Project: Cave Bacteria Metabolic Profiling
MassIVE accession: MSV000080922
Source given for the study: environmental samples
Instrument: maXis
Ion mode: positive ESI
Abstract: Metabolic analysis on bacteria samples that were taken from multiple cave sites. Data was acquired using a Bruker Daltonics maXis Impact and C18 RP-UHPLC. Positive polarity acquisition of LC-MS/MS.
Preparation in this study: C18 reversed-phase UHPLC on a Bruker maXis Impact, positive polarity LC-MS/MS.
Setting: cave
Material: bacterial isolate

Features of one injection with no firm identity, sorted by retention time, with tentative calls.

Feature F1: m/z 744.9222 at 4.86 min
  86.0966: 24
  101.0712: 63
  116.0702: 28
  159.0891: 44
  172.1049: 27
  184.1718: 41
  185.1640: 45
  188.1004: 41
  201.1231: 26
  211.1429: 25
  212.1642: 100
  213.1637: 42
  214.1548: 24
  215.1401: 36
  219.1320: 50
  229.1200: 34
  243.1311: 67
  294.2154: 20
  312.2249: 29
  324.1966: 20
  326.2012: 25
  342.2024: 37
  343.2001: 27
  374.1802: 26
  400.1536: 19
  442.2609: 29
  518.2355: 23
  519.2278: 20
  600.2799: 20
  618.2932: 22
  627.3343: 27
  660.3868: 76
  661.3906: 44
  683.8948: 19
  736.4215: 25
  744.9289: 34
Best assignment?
Low-mass fragments fit 116.0702 C5H10NO2+, 101.0712 C4H9N2O+, 86.0966 C5H12N+. Commonly read as 86.0966 (leucine or isoleucine immonium), though other structures fit.

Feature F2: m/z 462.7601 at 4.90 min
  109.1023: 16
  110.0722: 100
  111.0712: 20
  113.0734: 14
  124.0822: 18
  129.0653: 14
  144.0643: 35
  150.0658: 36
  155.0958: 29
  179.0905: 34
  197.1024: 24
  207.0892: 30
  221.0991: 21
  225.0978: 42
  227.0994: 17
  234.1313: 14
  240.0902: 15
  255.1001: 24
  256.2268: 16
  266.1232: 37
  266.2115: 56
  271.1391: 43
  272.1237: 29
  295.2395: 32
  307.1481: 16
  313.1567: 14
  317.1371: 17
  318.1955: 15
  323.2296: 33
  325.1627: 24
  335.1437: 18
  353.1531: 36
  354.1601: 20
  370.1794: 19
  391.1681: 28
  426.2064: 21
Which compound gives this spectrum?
Low-mass fragments fit 109.1023 C8H13+.

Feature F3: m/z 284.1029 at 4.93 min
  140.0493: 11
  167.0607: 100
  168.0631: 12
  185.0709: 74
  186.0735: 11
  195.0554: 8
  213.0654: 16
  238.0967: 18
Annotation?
Tentatively 2-(9H-pyrido[3,4-b]indole-3-carbonylamino)propanoic acid, CC(NC(=O)c1cc2c(cn1)[nH]c1ccccc12)C(=O)O (C15H13N3O3, [M+H]+). Class: Indoles and derivatives.
Chance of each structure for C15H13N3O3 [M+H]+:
  2-(9H-pyrido[3,4-b]indole-3-carbonylamino)propanoic acid, CC(NC(=O)c1cc2c(cn1)[nH]c1ccccc12)C(=O)O (0.51)
  CC(NC(=O)c1nccc2c1[nH]c1ccccc12)C(=O)O (in silico) (0.08)
  none of these (0.41)
Assigned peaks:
  238.0967: C14H12N3O+ loss of CH2O2
  213.0654: C12H9N2O2+ loss of C3H5NO
  195.0554: C12H7N2O+ loss of C3H7NO2
  185.0709: C11H9N2O+ loss of C4H5NO2
  167.0607: C11H7N2+
  140.0493: C10H6N+

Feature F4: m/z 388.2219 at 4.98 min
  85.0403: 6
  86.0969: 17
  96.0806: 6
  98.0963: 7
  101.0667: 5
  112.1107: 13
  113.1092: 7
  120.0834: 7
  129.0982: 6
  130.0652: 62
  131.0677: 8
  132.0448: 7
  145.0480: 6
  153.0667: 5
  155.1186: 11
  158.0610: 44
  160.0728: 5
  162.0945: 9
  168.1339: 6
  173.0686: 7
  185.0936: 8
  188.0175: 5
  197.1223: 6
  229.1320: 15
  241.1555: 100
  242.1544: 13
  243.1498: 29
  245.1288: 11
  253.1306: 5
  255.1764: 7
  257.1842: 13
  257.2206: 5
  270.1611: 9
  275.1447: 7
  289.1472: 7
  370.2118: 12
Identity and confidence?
Ion formula probably C21H30N3O4+. This scan alone may not settle the call.
Assigned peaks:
  370.2118: C21H28N3O3+ loss of H2O
  275.1447: C20H19O+
  270.1611: C16H20N3O+
  257.1842: C13H25N2O3+
  255.1764: C18H23O+
  245.1288: C14H17N2O2+
  243.1498: C15H19N2O+
  242.1544: C16H20NO+
  241.1555: C12H21N2O3+
  229.1320: C14H17N2O+
  185.0936: C8H13N2O3+
  160.0728: C5H10N3O3+
  158.0610: C10H8NO+
  155.1186: C8H15N2O+
  153.0667: C7H9N2O2+
  132.0448: C8H6NO+
  130.0652: C9H8N+
  113.1092: C6H13N2+
  112.1107: C7H14N+
  98.0963: C6H12N+
  96.0806: C6H10N+
  86.0969: C5H12N+
  85.0403: C3H5N2O+

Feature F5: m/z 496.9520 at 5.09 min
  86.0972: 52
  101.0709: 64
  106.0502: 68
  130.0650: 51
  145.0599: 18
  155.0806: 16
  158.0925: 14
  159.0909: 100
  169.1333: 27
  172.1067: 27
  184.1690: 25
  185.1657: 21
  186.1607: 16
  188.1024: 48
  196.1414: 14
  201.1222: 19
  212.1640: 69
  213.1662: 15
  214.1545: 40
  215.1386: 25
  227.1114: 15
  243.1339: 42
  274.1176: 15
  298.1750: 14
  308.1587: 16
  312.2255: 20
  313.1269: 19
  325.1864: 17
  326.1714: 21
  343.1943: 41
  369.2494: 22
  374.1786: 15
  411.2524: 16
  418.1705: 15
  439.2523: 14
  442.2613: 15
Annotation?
Low-mass fragments fit 101.0709 C4H9N2O+, 86.0972 C5H12N+. Commonly read as 86.0972 (leucine or isoleucine immonium), though other structures fit.

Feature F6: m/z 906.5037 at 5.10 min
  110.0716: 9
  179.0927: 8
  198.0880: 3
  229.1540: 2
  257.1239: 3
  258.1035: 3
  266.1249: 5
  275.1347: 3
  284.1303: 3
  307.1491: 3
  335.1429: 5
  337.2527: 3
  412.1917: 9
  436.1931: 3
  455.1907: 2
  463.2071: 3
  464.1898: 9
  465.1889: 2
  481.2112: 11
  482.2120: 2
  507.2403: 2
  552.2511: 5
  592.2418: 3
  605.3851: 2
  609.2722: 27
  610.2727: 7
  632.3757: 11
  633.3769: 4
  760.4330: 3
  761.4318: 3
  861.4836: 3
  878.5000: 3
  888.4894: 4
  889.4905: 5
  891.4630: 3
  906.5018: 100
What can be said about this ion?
Tentatively CC(C)CCCCCCCCCC(=O)NC(C(=O)NCC(=O)NC(C)C(=O)NC1COC(=O)C(CCC(N)=O)NC(=O)C(CCC(N)=O)NC(=O)C(Cc2cnc[nH]2)NC1=O)C(C)O or a related isomer (C41H67N11O12, [M+H]+). Class: Peptidomimetics.
Assigned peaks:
  906.5018: C41H68N11O12+ (precursor)
  888.4894: C41H66N11O11+ loss of H2O
  861.4836: C40H65N10O11+ loss of CH3NO
  198.0880: C8H12N3O3+
  110.0716: C5H8N3+

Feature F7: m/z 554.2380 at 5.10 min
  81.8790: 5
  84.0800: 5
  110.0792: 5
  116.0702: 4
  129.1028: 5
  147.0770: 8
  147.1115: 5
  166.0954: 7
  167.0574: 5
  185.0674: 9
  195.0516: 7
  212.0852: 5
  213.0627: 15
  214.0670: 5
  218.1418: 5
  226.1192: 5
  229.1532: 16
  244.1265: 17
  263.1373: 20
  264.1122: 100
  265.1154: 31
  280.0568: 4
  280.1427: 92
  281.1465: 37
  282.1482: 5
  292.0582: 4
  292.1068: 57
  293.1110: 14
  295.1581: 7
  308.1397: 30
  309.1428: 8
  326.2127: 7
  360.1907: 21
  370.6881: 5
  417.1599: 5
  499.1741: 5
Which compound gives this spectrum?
Ion formula probably C31H32N5O5+.
Assigned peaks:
  360.1907: C19H26N3O4+
  308.1397: C18H18N3O2+
  295.1581: C17H19N4O+
  292.0582: C17H10NO4+
  244.1265: C10H18N3O4+
  229.1532: C11H21N2O3+
  226.1192: C10H16N3O3+
  213.0627: C7H9N4O4+
  195.0516: C7H7N4O3+
  185.0674: C6H9N4O3+
  167.0574: C6H7N4O2+
  147.0770: C5H11N2O3+
  129.1028: C6H13N2O+
  116.0702: C5H10NO2+
  84.0800: C5H10N+

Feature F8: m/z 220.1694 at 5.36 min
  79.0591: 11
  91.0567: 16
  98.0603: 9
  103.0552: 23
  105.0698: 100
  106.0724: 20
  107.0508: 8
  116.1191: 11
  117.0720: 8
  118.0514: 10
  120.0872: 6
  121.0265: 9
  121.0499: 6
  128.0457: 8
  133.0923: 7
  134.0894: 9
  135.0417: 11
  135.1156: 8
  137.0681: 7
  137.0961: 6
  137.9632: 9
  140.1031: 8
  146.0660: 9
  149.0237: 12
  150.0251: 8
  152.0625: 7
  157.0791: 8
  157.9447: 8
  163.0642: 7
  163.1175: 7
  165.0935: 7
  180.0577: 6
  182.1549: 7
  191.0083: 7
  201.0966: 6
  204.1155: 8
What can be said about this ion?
Ion formula probably C14H22NO+.
Assigned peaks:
  182.1549: C11H20NO+ loss of C3H2
  137.0961: C9H13O+ loss of C5H9N
  135.1156: C10H15+ loss of C4H7NO
  107.0508: C7H7O+
  105.0698: C8H9+
  103.0552: C8H7+
  98.0603: C5H8NO+

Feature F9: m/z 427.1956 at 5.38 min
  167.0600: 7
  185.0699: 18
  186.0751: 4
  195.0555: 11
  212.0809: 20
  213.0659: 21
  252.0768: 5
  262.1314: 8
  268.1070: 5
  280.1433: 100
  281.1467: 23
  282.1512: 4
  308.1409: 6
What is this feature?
Tentatively CCC(C)C(NC(=O)c1cc2c(cn1)[nH]c1ccccc12)C(=O)NC(C(=O)O)C(C)O or a related isomer (C22H26N4O5, [M+H]+). Class: Carboxylic acids and derivatives.
Chance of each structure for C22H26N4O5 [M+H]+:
  CC(C)CC(NC(=O)c1cc2c(cn1)[nH]c1ccccc12)C(=O)NC(C(=O)O)C(C)O (0.30)
  CCC(C)C(NC(=O)c1cc2c(cn1)[nH]c1ccccc12)C(=O)NC(C(=O)O)C(C)O (0.29)
  none of these (0.41)
Assigned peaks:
  308.1409: C18H18N3O2+
  280.1433: C17H18N3O+
  268.1070: C15H14N3O2+
  252.0768: C14H10N3O2+
  213.0659: C12H9N2O2+
  212.0809: C12H10N3O+
  195.0555: C12H7N2O+
  185.0699: C11H9N2O+
  167.0600: C11H7N2+

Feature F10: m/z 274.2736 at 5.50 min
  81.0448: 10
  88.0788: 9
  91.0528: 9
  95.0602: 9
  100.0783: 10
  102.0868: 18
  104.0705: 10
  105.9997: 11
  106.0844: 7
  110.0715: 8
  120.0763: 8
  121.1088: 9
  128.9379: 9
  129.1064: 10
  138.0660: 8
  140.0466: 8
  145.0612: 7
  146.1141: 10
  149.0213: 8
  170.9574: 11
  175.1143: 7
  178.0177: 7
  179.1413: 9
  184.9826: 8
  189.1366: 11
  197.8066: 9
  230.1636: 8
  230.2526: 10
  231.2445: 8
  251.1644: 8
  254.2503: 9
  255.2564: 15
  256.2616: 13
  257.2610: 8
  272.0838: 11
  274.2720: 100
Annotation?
Ion formula probably C16H36NO2+.

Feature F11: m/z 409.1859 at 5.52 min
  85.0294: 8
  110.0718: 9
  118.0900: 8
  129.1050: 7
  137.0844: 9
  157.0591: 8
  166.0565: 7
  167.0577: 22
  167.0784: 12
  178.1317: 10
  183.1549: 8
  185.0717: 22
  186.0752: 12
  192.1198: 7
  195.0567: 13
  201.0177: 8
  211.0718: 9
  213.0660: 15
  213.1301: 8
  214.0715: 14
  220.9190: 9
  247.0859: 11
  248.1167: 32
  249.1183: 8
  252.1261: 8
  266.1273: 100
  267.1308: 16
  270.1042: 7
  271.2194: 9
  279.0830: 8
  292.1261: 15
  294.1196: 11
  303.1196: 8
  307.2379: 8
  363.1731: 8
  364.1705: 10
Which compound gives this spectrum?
Tentatively CC(C)C(NC(=O)c1cc2c(cn1)[nH]c1ccccc12)C(=O)N1CCCC1C(=O)O or a related isomer (C22H24N4O4, [M+H]+). This scan alone may not settle the call.
Chance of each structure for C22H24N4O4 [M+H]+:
  CC(C)C(NC(=O)c1cc2c(cn1)[nH]c1ccccc12)C(=O)N1CCCC1C(=O)O (0.57)
  none of these (0.43)
Assigned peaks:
  292.1261: C14H18N3O4+
  266.1273: C16H16N3O+
  248.1167: C16H14N3+
  247.0859: C16H11N2O+
  213.1301: C15H17O+
  213.0660: C12H9N2O2+
  211.0718: C9H11N2O4+
  195.0567: C12H7N2O+
  186.0752: C8H12NO4+
  185.0717: C11H9N2O+
  157.0591: C6H9N2O3+
  110.0718: C5H8N3+
  85.0294: C4H5O2+

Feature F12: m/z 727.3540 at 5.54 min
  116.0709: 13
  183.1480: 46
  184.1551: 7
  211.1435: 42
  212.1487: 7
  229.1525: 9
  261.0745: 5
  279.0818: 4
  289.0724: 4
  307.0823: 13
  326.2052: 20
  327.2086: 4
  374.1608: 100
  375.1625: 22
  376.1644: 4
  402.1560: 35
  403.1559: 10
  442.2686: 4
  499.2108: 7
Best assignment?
Low-mass fragments fit 116.0709 C5H10NO2+.

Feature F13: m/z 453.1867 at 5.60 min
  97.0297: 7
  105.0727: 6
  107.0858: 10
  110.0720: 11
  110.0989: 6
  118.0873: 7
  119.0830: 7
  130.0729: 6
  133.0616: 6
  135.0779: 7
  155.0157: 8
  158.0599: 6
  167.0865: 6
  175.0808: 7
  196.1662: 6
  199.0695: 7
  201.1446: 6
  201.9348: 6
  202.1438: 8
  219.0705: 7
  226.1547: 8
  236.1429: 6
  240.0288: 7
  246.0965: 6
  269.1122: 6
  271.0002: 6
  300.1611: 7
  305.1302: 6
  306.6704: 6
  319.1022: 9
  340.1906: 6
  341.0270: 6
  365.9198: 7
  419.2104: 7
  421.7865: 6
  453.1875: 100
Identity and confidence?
Ion formula probably C24H30NaO7+. This ion alone may not settle the call.

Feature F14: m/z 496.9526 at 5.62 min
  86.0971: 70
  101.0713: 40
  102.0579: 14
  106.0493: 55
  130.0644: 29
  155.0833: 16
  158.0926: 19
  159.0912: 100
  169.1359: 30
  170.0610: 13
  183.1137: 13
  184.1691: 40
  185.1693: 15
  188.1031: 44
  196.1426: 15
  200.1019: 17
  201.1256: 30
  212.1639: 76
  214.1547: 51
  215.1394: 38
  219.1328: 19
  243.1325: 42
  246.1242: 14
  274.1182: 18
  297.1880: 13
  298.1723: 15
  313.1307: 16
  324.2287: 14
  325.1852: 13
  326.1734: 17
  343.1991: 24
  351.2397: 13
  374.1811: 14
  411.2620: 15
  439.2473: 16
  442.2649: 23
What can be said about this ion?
Low-mass fragments fit 106.0493 C3H8NO3+, 101.0713 C4H9N2O+, 86.0971 C5H12N+. Commonly read as 86.0971 (leucine or isoleucine immonium), though other structures fit.

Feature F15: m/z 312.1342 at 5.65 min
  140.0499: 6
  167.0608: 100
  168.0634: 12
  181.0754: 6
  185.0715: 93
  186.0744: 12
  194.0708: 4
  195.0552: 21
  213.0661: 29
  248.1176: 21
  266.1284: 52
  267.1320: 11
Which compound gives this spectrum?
Tentatively CC(C)C(NC(=O)c1cc2c(cn1)[nH]c1ccccc12)C(=O)O (C17H17N3O3, [M+H]+).
Chance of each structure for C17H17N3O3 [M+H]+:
  CC(C)C(NC(=O)c1cc2c(cn1)[nH]c1ccccc12)C(=O)O (0.58)
  CC(C)C(NC(=O)c1nccc2c1[nH]c1ccccc12)C(=O)O (in silico) (0.05)
  none of these (0.37)
Assigned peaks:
  266.1284: C16H16N3O+ loss of CH2O2
  248.1176: C16H14N3+ loss of CH2O2 + H2O
  213.0661: C12H9N2O2+ loss of C5H9NO
  195.0552: C12H7N2O+
  194.0708: C12H8N3+
  185.0715: C11H9N2O+
  181.0754: C12H9N2+
  167.0608: C11H7N2+
  140.0499: C10H6N+
